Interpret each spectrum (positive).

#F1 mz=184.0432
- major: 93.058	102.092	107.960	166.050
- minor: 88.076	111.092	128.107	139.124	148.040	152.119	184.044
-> Formula: undetermined. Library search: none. It comes off at 9.1 min.

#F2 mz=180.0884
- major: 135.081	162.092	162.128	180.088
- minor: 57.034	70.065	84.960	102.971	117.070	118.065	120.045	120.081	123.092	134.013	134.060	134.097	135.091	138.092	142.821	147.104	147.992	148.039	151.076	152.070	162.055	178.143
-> Best ion formula, uncertain: C7H10N5O+. This spectrum alone may not be enough to confirm it. It comes off at 9.3 min.

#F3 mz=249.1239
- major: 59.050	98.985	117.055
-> By mass alone: 117.055 C5H9O3+, 59.050 C3H7O+. Formula: undetermined. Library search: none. It comes off at 8.8 min.

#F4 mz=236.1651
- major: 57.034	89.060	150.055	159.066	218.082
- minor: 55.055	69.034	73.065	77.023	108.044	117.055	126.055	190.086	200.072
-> By mass alone: 89.060 C4H9O2+, 73.065 C4H9O+, 57.034 C3H5O+, 55.055 C4H7+. Often a marker: 89.060 (polyethylene glycol unit); isomers are possible. Formula: undetermined. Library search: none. It comes off at 8.9 min.

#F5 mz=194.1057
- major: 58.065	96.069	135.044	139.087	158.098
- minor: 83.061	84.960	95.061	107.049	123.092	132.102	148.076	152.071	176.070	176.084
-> By mass alone: 139.087 C7H11N2O+, 123.092 C7H11N2+, 83.061 C4H7N2+, 58.065 C3H8N+. Formula: undetermined. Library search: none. It comes off at 9.3 min.

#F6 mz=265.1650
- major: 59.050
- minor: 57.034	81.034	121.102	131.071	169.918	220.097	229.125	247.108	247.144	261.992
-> Likely formula C12H24O6 ([M+H]+, ion C12H25O6+). Estimated probability 0.89. It comes off at 9.1 min.
Structure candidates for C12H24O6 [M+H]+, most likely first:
- CC(O)COC(C)COC(C)COC(C)C(=O)O (in silico): 16%
- 2-[2-(2-hydroxypropoxy)propoxy]propyl 2-hydroxypropanoate, CC(O)COC(C)COC(C)COC(=O)C(C)O: 11%
- CC(CO)OCC(C)OCC(C)OCC(O)C=O: 3%
- something else: 70%
Assigned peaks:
- 131.071: C6H11O3+ loss of C6H14O3
- 121.102: C9H13+ loss of C3H12O6
- 81.034: C5H5O+ loss of C7H20O5
- 59.050: C3H7O+
- 57.034: C3H5O+

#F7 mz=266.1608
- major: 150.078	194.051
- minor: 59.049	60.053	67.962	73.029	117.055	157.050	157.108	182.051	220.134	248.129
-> Best ion formula, uncertain: C11H24NO6+. This spectrum alone may not be enough to confirm it. Some main peaks are unassigned, so the spectrum may be mixed. It comes off at 8.8 min.

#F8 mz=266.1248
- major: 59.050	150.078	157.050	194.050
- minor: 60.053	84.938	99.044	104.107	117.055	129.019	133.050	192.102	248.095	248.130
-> Best ion formula, uncertain: C11H16N5O3+. It comes off at 8.9 min.

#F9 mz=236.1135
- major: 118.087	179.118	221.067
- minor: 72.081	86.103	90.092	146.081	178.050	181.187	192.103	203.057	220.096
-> By mass alone: 146.081 C6H12NO3+, 118.087 C5H12NO2+, 90.092 C4H12NO+, 72.081 C4H10N+. Formula: undetermined. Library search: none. It comes off at 9.2 min.

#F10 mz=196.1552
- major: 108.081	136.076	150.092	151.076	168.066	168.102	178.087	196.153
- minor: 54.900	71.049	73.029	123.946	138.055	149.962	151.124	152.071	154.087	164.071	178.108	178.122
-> By mass alone: 151.124 C9H15N2+. Formula: undetermined. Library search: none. It comes off at 8.9 min.

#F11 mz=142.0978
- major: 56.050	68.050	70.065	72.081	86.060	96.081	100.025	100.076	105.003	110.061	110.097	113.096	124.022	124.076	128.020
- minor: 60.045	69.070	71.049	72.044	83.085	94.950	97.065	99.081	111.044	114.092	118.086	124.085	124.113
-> Likely formula C6H11N3O ([M+H]+, ion C6H12N3O+). It comes off at 8.8 min.

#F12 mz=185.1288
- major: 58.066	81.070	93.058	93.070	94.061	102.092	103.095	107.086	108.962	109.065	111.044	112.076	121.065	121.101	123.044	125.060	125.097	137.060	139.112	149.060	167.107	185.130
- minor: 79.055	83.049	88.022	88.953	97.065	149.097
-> Best ion formula, uncertain: C9H17N2O2+. Estimated probability 0.89. It comes off at 9.1 min.
Assigned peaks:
- 185.130: precursor
- 125.097: C8H13O+ loss of CH4N2O
- 125.060: C7H9O2+ loss of C2H8N2
- 121.065: C8H9O+ loss of CH8N2O
- 112.076: C6H10NO+ loss of C3H7NO
- 111.044: C6H7O2+ loss of C3H10N2
- 109.065: C7H9O+ loss of C2H8N2O
- 107.086: C8H11+ loss of CH6N2O2
- 102.092: C5H12NO+ loss of C4H5NO
- 97.065: C6H9O+ loss of C3H8N2O
- 93.070: C7H9+ loss of C2H8N2O2
- 93.058: C6H7N+•
- 83.049: C5H7O+ loss of C4H10N2O
- 81.070: C6H9+ loss of C3H8N2O2
- 79.055: C6H7+ loss of C3H10N2O2
- 58.066: C3H8N+ loss of C6H9NO2

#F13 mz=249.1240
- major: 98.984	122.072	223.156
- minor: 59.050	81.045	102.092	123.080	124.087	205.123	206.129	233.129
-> By mass alone: 124.087 C6H10N3+, 81.045 C4H5N2+, 59.050 C3H7O+. Formula: undetermined. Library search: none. It comes off at 9.3 min.

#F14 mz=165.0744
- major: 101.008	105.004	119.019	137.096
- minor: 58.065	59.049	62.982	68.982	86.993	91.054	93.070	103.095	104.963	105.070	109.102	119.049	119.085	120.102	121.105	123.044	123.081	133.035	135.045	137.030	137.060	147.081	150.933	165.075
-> By mass alone: 105.070 C8H9+, 93.070 C7H9+. Formula: undetermined. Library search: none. It comes off at 8.9 min.

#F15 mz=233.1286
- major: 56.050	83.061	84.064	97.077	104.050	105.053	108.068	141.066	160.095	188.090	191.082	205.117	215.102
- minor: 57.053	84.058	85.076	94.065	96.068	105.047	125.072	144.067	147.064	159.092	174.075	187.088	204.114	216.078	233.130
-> Neutral losses: C3H6 to 191.082, C2H6O to 187.088. By mass alone: 159.092 C10H11N2+, 141.066 C6H9N2O2+, 125.072 C6H9N2O+, 104.050 C7H6N+, 97.077 C5H9N2+, 94.065 C6H8N+, 85.076 C4H9N2+, 83.061 C4H7N2+, 56.050 C3H6N+. Formula: undetermined. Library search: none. It comes off at 9.0 min.

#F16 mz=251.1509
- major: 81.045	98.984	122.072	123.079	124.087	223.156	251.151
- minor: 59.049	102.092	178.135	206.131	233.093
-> Neutral losses: CO to 223.156. By mass alone: 124.087 C6H10N3+, 122.072 C6H8N3+, 102.092 C5H12NO+, 81.045 C4H5N2+, 59.049 C3H7O+. Formula: undetermined. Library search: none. It comes off at 9.4 min.

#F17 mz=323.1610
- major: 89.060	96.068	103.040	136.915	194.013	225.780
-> Best ion formula, uncertain: C16H23N2O5+. Estimated probability 0.63. It comes off at 8.8 min.
Assigned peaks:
- 103.040: C4H7O3+
- 89.060: C4H9O2+

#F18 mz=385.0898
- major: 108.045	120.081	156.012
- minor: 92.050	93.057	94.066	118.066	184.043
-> Best ion formula, uncertain: C16H21N2O5S2+. Estimated probability 0.64. It comes off at 9.2 min.
Structure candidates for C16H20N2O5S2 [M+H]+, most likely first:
- 4-[2-[2-(4-aminophenyl)sulfonylethoxy]ethylsulfonyl]aniline, Nc1ccc(S(=O)(=O)CCOCCS(=O)(=O)c2ccc(N)cc2)cc1: 46%
- something else: 54%
Assigned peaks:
- 184.043: C8H10NO2S+
- 156.012: C6H6NO2S+
- 120.081: C8H10N+
- 118.066: C8H8N+
- 108.045: C6H6NO+
- 94.066: C6H8N+
- 93.057: C6H7N+•
- 92.050: C6H6N+

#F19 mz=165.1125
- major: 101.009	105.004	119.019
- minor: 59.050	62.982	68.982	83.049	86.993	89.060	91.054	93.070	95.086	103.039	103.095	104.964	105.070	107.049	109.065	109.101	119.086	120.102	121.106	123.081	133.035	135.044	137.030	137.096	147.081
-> Best ion formula, uncertain: C7H17O4+. This scan alone may not settle the call. Some main peaks are unassigned, so the spectrum may be mixed. It comes off at 9.3 min.

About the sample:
Instrument: Q Exactive
Preparation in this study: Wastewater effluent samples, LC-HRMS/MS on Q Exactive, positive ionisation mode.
Method: positive mode LC-MS/MS Q Exactive
Material: wastewater effluent
Title: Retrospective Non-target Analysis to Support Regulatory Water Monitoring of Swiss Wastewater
